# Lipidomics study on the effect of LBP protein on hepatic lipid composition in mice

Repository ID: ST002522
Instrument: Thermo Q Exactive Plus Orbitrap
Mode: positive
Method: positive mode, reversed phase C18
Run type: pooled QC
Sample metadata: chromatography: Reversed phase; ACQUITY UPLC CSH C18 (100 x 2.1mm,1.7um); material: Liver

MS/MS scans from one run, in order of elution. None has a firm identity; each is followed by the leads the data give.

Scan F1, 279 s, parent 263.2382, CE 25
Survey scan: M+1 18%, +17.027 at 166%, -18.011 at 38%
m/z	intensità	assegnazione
263.238	100	C18H31O+ precursor
245.227	50
95.087	29	C7H11+ loss of C11H20O
81.071	20	C6H9+ loss of C12H22O
109.102	19	C8H13+ loss of C10H18O
123.118	18	C9H15+ loss of C9H16O
133.102	17	C10H13+ loss of C8H18O
147.118	16	C11H15+ loss of C7H16O
121.102	15	C9H13+ loss of C9H18O
161.134	14	C12H17+ loss of C6H14O
135.117	12
164.921	11
107.087	9	C8H11+ loss of C10H20O
93.071	9	C7H9+ loss of C11H22O
245.199	9
79.055	8	C6H7+ loss of C12H24O
119.086	8	C9H11+ loss of C9H20O
217.196	8	C16H25+ loss of C2H6O
137.133	8	C10H17+ loss of C8H14O
99.081	8	C6H11O+ loss of C12H20
105.071	7	C8H9+ loss of C10H22O
245.155	7
Ion formula C18H31O+; adduct and structure open. Likely class: Fatty Acyls. Confidence 1.00.

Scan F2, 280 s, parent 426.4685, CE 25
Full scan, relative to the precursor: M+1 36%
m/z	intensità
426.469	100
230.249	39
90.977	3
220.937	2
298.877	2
Tentative composition C28H60NO+.

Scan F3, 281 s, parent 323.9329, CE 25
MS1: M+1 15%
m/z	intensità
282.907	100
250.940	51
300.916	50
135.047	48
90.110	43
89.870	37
Reads as inorganic or metal-containing ion. Confidence 0.65.

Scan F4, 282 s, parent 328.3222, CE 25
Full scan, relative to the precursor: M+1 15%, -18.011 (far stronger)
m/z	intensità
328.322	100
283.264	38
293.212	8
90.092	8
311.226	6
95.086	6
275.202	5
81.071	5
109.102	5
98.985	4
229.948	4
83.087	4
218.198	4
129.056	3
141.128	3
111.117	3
Ion formula C20H42NO2+; adduct and structure open.

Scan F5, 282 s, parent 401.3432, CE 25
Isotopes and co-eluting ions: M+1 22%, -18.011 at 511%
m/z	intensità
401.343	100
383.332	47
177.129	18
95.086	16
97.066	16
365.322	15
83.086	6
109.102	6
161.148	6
Ion formula C27H45O2+; adduct and structure open.

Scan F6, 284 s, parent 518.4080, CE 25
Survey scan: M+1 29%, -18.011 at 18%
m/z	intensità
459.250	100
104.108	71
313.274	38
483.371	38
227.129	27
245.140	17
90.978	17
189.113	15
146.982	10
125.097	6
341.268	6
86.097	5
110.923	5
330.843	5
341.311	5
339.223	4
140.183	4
Ion formula C28H56NO7+; adduct and structure open. This scan alone may not settle the call.

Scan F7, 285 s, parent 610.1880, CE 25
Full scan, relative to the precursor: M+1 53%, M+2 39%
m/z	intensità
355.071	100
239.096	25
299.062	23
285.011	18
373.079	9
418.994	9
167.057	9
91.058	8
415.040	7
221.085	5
Reads as siloxane background ion. Confidence 0.95.

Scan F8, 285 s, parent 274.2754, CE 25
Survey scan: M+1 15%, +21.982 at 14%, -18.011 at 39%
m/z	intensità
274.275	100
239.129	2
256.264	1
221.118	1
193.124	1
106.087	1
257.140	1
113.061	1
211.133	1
Tentative composition C16H36NO2+.

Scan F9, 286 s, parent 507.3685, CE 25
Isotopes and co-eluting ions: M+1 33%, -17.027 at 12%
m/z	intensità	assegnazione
507.368	100	C28H52NaO6+ precursor
195.100	5	C9H16NaO3+
484.158	3
313.276	2	C19H37O3+ loss of C9H15NaO3
251.127	2	C12H20NaO4+
466.151	2
134.889	2
90.977	2
226.829	1
Tentative composition C28H52NaO6+.

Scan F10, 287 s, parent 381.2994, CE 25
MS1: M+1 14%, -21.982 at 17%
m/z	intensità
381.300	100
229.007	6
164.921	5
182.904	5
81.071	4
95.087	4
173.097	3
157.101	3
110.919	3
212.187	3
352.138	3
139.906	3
Ion formula C21H42NaO4+; adduct and structure open. Another ion of the same compound would help confirm this.

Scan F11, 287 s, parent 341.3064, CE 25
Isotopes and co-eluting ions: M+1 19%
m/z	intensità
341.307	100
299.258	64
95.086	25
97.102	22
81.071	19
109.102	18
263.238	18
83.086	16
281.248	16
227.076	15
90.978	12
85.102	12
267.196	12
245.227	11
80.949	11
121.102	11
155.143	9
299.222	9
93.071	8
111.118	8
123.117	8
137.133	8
Ion formula C21H41O3+; adduct and structure open. This scan alone may not settle the call.

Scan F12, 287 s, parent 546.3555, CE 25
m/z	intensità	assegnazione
487.281	100	C23H45NaO7P+ loss of C3H9N
104.108	73	C5H14NO+
256.264	48
546.353	35	C26H54NNaO7P+ precursor
184.074	21
273.135	12
511.368	11
146.983	11	C2H5NaO4P+
341.268	9	C18H38NaO4+
483.369	9
473.163	8
227.129	8	C12H19O4+
86.097	7	C5H12N+
90.978	7
341.309	7	C21H41O3+
Tentatively the lipid LPC 18:0 (C26H54NO7P, [M+Na]+). Confidence 0.58. The spectrum may be mixed.

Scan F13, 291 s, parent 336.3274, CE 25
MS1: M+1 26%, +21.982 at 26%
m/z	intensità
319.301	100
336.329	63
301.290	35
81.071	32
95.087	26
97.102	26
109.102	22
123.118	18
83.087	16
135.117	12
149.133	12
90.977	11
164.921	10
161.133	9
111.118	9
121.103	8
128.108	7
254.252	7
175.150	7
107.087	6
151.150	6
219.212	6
Ion formula C22H42NO+; adduct and structure open.

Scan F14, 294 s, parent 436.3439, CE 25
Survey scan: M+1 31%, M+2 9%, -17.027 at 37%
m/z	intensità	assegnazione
149.024	100	C8H5O3+
167.035	35	C8H7O4+
395.269	31
110.920	18
367.272	16
408.258	13
197.190	11
231.073	11
77.057	11
86.085	10
Tentative composition C26H46NO4+. Likely class: Benzene and substituted derivatives. Confidence 0.84.
Possible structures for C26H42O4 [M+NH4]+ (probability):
- Dinonyl phthalate, CCCCCCCCCOC(=O)c1ccccc1C(=O)OCCCCCCCCC: 16%
- 2-octadecoxycarbonylbenzoic acid, CCCCCCCCCCCCCCCCCCOC(=O)c1ccccc1C(=O)O: 7%
- Octyl decyl phthalate, CCCCCCCCCCOC(=O)c1ccccc1C(=O)OCCCCCCCC: 6%
- bis(2-ethylheptyl) benzene-1,2-dicarboxylate, CCCCCC(CC)COC(=O)c1ccccc1C(=O)OCC(CC)CCCCC: 6%
- not listed: 65%

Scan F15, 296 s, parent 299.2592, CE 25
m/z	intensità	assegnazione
81.071	100	C6H9+
95.086	99	C7H11+
109.102	93	C8H13+ loss of C10H22O3
257.175	92
97.102	86	C7H13+
245.227	85
83.086	74	C6H11+
270.923	50
111.118	49	C8H15+ loss of C10H20O3
263.239	48	C18H31O+ loss of 2 H2O
133.102	48	C10H13+ loss of C8H22O3
121.102	48	C9H13+ loss of C9H22O3
123.118	48	C9H15+ loss of C9H20O3
221.153	41
137.097	41	C9H13O+ loss of C9H22O2
164.922	39
253.253	39
147.118	39	C11H15+ loss of C7H20O3
299.260	38	C18H35O3+ precursor
281.247	38
123.081	37	C8H11O+ loss of C10H24O2
161.133	37	C12H17+ loss of C6H18O3
Likely formula C18H34O3 ([M+H]+, ion C18H35O3+). Confidence 0.77. The spectrum may be mixed.
Possible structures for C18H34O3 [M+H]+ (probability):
- FA 18:1+1O, CCCCCCCCC1OC1CCCCCCCC(=O)O: 11%
- 10-Oxooctadecanoic acid, CCCCCCCCC(=O)CCCCCCCCC(=O)O: 5%
- 12-Oxooctadecanoic acid, CCCCCCC(=O)CCCCCCCCCCC(=O)O: 4%
- not listed: 80%

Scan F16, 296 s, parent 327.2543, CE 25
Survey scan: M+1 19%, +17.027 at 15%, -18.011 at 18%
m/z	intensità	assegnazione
327.255	100	C19H35O4+ precursor
95.086	33	C7H11+
271.228	31	C16H31O3+ loss of C3H4O
98.985	29
109.102	29	C8H13+
81.071	23	C6H9+
97.102	22	C7H13+
83.087	18	C6H11+
295.226	16
123.118	15	C9H15+
111.118	15	C8H15+
217.197	14	C16H25+ loss of C3H10O4
235.207	13	C16H27O+ loss of C3H8O3
121.102	13	C9H13+
174.993	13
225.223	12	C15H29O+ loss of C4H6O3
137.133	10	C10H17+ loss of C9H18O4
135.118	10	C10H15+ loss of C9H20O4
151.149	10	C11H19+ loss of C8H16O4
207.212	10	C15H27+ loss of C4H8O4
277.217	10
129.055	9	C6H9O3+ loss of C13H26O
Ion formula C19H35O4+; adduct and structure open. This scan alone may not settle the call. Confidence 0.95.

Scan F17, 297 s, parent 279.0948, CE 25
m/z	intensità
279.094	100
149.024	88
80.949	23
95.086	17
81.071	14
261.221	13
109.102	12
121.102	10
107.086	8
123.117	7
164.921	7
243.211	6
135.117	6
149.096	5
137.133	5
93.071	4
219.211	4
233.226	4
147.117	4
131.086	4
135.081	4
By mass alone: 95.086 C7H11+, 93.071 C7H9+, 81.071 C6H9+. No formula scored well. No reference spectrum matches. The spectrum may be mixed.

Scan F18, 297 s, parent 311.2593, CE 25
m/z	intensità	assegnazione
294.288	100
276.278	89
275.201	67
95.086	61	C7H11+
293.212	55
81.071	53	C6H9+
109.102	52	C8H13+
97.102	52	C7H13+
83.086	50	C6H11+
135.117	41	C10H15+ loss of C9H20O3
164.921	37
149.133	33	C11H17+ loss of C8H18O3
121.102	30	C9H13+ loss of C10H22O3
111.118	29	C8H15+
279.231	28
123.117	27	C9H15+ loss of C10H20O3
111.081	24	C7H11O+
125.097	20	C8H13O+ loss of C11H22O2
114.092	20
136.121	19
84.090	19
150.137	18
Ion formula C19H35O3+; adduct and structure open. Confidence 0.94. The spectrum may be mixed.

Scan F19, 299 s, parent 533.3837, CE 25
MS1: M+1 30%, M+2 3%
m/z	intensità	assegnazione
533.383	100	C30H54NaO6+ precursor
195.100	5	C9H16NaO3+
90.978	3
251.127	2	C12H20NaO4+
339.290	1	C19H40NaO3+ loss of C11H14O3
229.813	1
120.967	1
164.009	1	C6H5NaO4+•
431.520	1
200.258	1
207.796	1
Tentative composition C30H54NaO6+.

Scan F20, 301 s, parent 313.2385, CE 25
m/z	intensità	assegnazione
271.226	100
295.228	99
95.086	69	C7H11+
277.216	62
109.102	56	C8H13+
83.086	52	C6H11+
97.102	51	C7H13+
81.071	48	C6H9+
85.102	42	C6H13+
90.977	38
123.117	37	C9H15+ loss of C9H18O4
121.102	34	C9H13+ loss of C9H20O4
235.206	32
217.196	30
248.902	28
141.128	26	C9H17O+ loss of C9H16O3
249.222	26
179.144	26	C12H19O+ loss of C6H14O3
137.133	22	C10H17+ loss of C8H16O4
111.117	22	C8H15+
266.912	22
135.118	21	C10H15+ loss of C8H18O4
Ion formula C18H33O4+; adduct and structure open. Confidence 0.97. The spectrum may be mixed.

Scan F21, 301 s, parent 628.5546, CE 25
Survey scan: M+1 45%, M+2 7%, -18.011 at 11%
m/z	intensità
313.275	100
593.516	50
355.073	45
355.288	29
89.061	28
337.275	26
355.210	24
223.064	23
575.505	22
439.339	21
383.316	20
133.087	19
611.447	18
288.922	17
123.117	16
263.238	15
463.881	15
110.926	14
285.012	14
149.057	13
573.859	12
Tentative composition C37H74NO6+.

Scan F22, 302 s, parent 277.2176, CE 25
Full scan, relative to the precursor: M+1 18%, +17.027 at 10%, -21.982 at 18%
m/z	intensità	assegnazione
277.217	100	C18H29O2+ precursor
231.211	27
259.206	19
133.102	16	C10H13+ loss of C8H16O2
249.223	15	C17H29O+ loss of CO
165.092	14	C10H13O2+ loss of C8H16
119.086	12	C9H11+ loss of C9H18O2
135.117	10	C10H15+ loss of C8H14O2
241.196	10
147.117	9	C11H15+ loss of C7H14O2
121.102	9	C9H13+ loss of C9H16O2
149.133	8	C11H17+ loss of C7H12O2
93.071	7	C7H9+ loss of C11H20O2
81.071	6	C6H9+ loss of C12H20O2
217.196	6	C16H25+ loss of C2H4O2
95.086	6	C7H11+ loss of C11H18O2
107.086	6	C8H11+ loss of C10H18O2
179.107	6	C11H15O2+ loss of C7H14
105.071	5	C8H9+ loss of C10H20O2
161.133	5	C12H17+ loss of C6H12O2
259.173	5
109.066	5	C7H9O+ loss of C11H20O
Ion formula C18H29O2+; adduct and structure open. Confidence 1.00.
